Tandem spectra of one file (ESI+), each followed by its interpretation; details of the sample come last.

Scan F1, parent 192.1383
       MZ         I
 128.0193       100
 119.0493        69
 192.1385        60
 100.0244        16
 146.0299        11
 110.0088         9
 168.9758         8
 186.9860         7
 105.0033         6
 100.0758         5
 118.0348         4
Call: Ion formula C12H18NO+; adduct and structure open. Eluted at 33 s.

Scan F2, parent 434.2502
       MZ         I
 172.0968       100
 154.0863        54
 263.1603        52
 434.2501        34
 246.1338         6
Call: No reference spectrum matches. Tentative formulas, best first: C19H36N3O8+ 0.65. Under C19H36N3O8+: peaks explained: 263.1603 C11H23N2O5+, 246.1338 C11H20NO5+, 172.0968 C8H14NO3+, 154.0863 C8H12NO2+. Eluted at 41 s.

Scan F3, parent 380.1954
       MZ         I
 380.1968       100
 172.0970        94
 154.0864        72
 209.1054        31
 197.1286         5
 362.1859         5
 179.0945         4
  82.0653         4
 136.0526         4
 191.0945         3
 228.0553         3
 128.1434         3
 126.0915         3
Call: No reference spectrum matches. Formula: undetermined. By mass alone: 172.0970 C8H14NO3+, 154.0864 C8H12NO2+. Eluted at 44 s.

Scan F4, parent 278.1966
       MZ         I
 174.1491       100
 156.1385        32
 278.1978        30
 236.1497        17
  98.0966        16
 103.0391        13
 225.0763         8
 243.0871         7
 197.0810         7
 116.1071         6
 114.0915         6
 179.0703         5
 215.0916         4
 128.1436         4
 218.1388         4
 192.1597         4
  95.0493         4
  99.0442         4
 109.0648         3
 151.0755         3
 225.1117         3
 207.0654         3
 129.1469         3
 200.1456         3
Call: C13H28NO5+; most likely C13H27NO5 as [M+H]+. No structure assigned. Eluted at 44 s.
Assigned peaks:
98.0966: C6H12N+ loss of C7H16O5
103.0391: C4H7O3+ loss of C9H21NO2
114.0915: C6H12NO+ loss of C7H16O4
116.1071: C6H14NO+ loss of C7H14O4
156.1385: C9H18NO+ loss of C4H10O4
174.1491: C9H20NO2+ loss of C4H8O3
236.1497: C10H22NO5+ loss of C3H6
278.1978: C13H28NO5+ (precursor)

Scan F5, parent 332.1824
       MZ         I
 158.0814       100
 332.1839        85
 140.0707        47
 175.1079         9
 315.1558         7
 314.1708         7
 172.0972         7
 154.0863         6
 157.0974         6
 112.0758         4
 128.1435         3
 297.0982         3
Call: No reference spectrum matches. Tentative formulas, best first: C14H26N3O6+ 0.84. The first would be C14H25N3O6 as [M+H]+. Under C14H26N3O6+: main product ions: 315.1558 C14H23N2O6+, 314.1708 C14H24N3O5+, 175.1079 C7H15N2O3+, 172.0972 C8H14NO3+, 158.0814 C7H12NO3+, 157.0974 C7H13N2O2+, 154.0863 C8H12NO2+, 140.0707 C7H10NO2+, 112.0758 C6H10NO+. Eluted at 46 s.

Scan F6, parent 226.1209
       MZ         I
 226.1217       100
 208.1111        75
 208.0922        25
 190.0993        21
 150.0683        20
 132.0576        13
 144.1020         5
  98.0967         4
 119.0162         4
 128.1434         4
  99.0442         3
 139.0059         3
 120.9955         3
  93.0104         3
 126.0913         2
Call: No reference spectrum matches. Formula: undetermined. Precursor loses H2O to 208.1111, 2 H2O to 190.0993. By mass alone: 98.0967 C6H12N+. Eluted at 47 s.

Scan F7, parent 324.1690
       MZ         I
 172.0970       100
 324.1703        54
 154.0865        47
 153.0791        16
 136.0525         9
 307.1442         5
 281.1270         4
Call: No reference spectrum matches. Formula: undetermined. By mass alone: 172.0970 C8H14NO3+, 154.0865 C8H12NO2+. Eluted at 48 s.

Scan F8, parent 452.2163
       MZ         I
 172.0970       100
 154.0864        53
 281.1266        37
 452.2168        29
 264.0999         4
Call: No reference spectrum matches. Formula: undetermined. By mass alone: 172.0970 C8H14NO3+, 154.0864 C8H12NO2+. Eluted at 48 s.

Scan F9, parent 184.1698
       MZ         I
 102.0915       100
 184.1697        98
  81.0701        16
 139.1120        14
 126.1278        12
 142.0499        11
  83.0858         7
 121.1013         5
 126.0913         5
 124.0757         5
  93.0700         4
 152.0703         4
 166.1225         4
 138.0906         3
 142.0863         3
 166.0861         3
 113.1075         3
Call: C11H22NO+; most likely C11H21NO as [M+H]+. No structure assigned. Eluted at 49 s.
Assigned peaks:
81.0701: C6H9+ loss of C5H13NO
83.0858: C6H11+ loss of C5H11NO
102.0915: C5H12NO+ loss of C6H10
126.0913: C7H12NO+ loss of C4H10
126.1278: C8H16N+ loss of C3H6O
139.1120: C9H15O+ loss of C2H7N
184.1697: C11H22NO+ (precursor)

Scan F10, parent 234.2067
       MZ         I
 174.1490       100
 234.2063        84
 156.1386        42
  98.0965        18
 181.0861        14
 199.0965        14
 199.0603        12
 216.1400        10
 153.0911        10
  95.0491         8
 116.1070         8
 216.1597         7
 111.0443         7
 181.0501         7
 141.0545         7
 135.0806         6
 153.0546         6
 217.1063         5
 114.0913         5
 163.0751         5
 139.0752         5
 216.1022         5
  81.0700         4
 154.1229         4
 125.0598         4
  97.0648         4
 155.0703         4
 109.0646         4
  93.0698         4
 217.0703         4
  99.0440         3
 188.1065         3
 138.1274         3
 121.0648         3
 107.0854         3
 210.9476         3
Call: C12H28NO3+; most likely C12H27NO3 as [M+H]+. No structure assigned. A better scan would help confirm this. Eluted at 50 s.
Assigned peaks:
81.0700: C6H9+ loss of C6H19NO3
95.0491: C6H7O+ loss of C6H21NO2
98.0965: C6H12N+ loss of C6H16O3
114.0913: C6H12NO+ loss of C6H16O2
116.1070: C6H14NO+ loss of C6H14O2
154.1229: C9H16NO+ loss of C3H12O2
156.1386: C9H18NO+ loss of C3H10O2
174.1490: C9H20NO2+ loss of C3H8O
234.2063: C12H28NO3+ (precursor)

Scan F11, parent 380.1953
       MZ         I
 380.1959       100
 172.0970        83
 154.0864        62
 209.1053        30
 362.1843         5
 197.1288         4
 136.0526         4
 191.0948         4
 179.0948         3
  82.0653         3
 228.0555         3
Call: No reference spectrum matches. Formula: undetermined. By mass alone: 172.0970 C8H14NO3+, 154.0864 C8H12NO2+. Eluted at 50 s.

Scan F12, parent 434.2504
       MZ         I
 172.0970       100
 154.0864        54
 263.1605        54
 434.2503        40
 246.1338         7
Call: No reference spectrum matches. Tentative formulas, best first: C19H36N3O8+ 0.30. By mass alone: 172.0970 C8H14NO3+, 154.0864 C8H12NO2+. Eluted at 52 s.

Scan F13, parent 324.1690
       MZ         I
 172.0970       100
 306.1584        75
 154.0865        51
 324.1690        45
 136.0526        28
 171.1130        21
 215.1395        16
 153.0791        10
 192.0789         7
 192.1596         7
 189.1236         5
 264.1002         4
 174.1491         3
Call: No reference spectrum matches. Tentative formulas, best first: C13H27ClN3O4+ 0.14. Precursor loses H2O to 306.1584. By mass alone: 172.0970 C8H14NO3+, 171.1130 C8H15N2O2+, 154.0865 C8H12NO2+. Eluted at 53 s.

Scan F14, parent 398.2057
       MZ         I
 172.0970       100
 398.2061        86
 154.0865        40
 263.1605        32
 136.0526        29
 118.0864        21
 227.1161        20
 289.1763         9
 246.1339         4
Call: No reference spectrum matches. Formula: undetermined. By mass alone: 172.0970 C8H14NO3+, 154.0865 C8H12NO2+, 118.0864 C5H12NO2+. Eluted at 59 s.

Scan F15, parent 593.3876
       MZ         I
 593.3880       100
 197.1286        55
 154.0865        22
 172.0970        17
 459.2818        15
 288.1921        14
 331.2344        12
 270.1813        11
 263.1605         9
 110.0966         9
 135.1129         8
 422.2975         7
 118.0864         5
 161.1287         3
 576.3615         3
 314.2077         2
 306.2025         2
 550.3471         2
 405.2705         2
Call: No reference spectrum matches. Tentative formulas, best first: C26H53N6O9+ 0.20. By mass alone: 172.0970 C8H14NO3+, 161.1287 C7H17N2O2+, 154.0865 C8H12NO2+, 135.1129 C5H15N2O2+, 118.0864 C5H12NO2+, 110.0966 C7H12N+. Eluted at 60 s.

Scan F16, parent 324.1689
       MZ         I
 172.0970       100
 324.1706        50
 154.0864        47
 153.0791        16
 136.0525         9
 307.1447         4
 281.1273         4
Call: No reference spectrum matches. Tentative formulas, best first: C13H27ClN3O4+ 0.15. By mass alone: 172.0970 C8H14NO3+, 154.0864 C8H12NO2+. Eluted at 60 s.

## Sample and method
Source given for the study: environmental samples
Acquired on: Q Exactive
Study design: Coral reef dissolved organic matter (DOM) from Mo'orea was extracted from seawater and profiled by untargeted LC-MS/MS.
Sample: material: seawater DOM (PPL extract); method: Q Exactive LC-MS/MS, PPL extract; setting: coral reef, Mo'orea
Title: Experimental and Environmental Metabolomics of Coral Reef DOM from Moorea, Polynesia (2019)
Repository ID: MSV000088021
